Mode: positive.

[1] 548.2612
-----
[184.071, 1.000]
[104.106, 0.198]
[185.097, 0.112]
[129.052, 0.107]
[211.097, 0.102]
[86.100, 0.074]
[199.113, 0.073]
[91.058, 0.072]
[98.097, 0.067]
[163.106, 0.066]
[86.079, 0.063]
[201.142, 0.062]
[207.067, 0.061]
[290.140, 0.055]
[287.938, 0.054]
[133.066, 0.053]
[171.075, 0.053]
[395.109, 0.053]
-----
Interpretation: By mass alone: 104.106 C5H14NO+, 98.097 C6H12N+. Elutes at 5.0 min.

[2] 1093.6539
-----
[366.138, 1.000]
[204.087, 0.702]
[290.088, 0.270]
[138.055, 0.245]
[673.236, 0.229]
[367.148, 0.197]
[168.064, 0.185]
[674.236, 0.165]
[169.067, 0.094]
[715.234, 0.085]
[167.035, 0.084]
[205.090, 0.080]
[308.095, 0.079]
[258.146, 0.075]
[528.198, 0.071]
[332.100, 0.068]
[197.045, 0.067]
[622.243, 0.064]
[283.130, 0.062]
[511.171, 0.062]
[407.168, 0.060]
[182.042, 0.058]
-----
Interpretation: Ion C50H93N8O18+, likely [2M+H]+ of C25H46N4O9; structure open. This ion alone may not settle the call. (p = 0.80). Elutes at 5.8 min.
Peak assignments: 138.055: C7H8NO2+; 168.064: C8H10NO3+; 673.236: C24H41N4O18+; 674.236: C23H40N5O18+; 715.234: C23H39N8O18+

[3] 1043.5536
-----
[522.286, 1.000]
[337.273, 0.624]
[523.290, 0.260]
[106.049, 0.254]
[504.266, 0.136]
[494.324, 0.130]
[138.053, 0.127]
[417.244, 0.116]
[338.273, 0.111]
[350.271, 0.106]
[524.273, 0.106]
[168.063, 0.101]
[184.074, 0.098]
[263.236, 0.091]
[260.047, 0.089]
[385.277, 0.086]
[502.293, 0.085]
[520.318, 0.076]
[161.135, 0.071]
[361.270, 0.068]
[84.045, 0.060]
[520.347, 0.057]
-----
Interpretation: Best ion formula, uncertain: C48H89N2O18P2+. Likely class: Glycerophospholipids. This ion alone may not settle the call. (p = 0.89). Elutes at 6.3 min.
Peak assignments: 84.045: C4H6NO+; 106.049: C3H8NO3+; 263.236: C18H31O+; 361.270: C18H37N2O5+

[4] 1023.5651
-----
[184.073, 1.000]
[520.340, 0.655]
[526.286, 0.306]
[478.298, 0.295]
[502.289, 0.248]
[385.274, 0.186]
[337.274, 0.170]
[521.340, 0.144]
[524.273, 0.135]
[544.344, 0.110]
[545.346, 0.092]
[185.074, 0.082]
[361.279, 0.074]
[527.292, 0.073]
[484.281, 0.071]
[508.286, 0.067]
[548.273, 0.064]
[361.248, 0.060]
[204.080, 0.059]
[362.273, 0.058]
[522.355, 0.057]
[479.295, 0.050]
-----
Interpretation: Best ion formula, uncertain: C47H90N2NaO16P2+. This ion alone may not settle the call. (p = 0.65). Elutes at 6.4 min.
Peak assignments: 204.080: C15H10N+

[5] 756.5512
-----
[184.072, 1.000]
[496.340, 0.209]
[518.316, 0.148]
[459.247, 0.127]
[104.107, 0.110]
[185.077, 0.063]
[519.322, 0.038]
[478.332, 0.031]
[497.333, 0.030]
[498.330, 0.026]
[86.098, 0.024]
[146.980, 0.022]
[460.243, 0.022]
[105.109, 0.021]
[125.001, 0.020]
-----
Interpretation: Ion C42H79NO8P+, likely [M+H]+ of C42H78NO8P; structure open. (p = 0.80). Elutes at 6.7 min.
Peak assignments: 104.107: C5H14NO+; 459.247: C23H40O7P+; 496.340: C24H51NO7P+

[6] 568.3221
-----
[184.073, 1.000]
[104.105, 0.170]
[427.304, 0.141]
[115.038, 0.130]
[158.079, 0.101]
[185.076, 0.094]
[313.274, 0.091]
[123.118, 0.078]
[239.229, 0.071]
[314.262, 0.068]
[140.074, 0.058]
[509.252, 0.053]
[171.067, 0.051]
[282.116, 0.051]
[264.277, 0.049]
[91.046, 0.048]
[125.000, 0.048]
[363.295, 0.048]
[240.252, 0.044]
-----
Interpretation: Best ion formula, uncertain: C26H51NO10P+. (p = 0.56). Elutes at 6.8 min.
Peak assignments: 115.038: C5H7O3+; 123.118: C9H15+; 125.000: C2H6O4P+; 313.274: C19H37O3+; 427.304: C24H43O6+; 509.252: C23H42O10P+ loss of C3H9N

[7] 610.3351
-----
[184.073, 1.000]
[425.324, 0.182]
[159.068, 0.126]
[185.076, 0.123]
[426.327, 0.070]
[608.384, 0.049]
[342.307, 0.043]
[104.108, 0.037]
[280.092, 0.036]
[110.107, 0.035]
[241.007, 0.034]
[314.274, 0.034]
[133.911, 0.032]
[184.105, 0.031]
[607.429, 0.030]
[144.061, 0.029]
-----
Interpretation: A weak lead: PS 22:1;O, C28H52NO11P, [M+H]+. (p = 0.78). Elutes at 7.5 min.
Peak assignments: 159.068: C10H9NO+•; 425.324: C25H45O5+

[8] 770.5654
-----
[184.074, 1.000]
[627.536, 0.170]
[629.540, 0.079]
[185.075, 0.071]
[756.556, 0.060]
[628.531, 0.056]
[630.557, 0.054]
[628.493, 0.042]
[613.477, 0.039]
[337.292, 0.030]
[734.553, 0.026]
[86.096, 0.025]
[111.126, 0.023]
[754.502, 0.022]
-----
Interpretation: Best ion formula, uncertain: C43H81NO8P+. (p = 0.88). Elutes at 8.4 min.
Peak assignments: 627.536: C41H71O4+; 628.493: C32H71NO8P+; 628.531: C40H70NO4+; 630.557: C37H77NO4P+; 756.556: C42H79NO8P+ loss of CH2

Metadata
Species: Mus musculus
MS platform: maXis
Study design: Antibiotic-treated mice were gavaged with individual bile acids (glycocholic, taurocholic, tyrosocholic, or a phenylalanocholic/leucocholic/tyrosocholic mix) or vehicle. Tissues and blood from many body sites were profiled by LC-MS to map bile acid distribution.
Treatment: gavage of Taurocholic acid
Method: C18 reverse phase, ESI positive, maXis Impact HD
Material: blood
Health: healthy
Background: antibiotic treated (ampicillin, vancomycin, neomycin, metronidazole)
Extract: methanol-water (7:3)
Project: Antibiotic Mice All Tissue
Keywords: Antibiotics, Bile Acids, Mice tissue
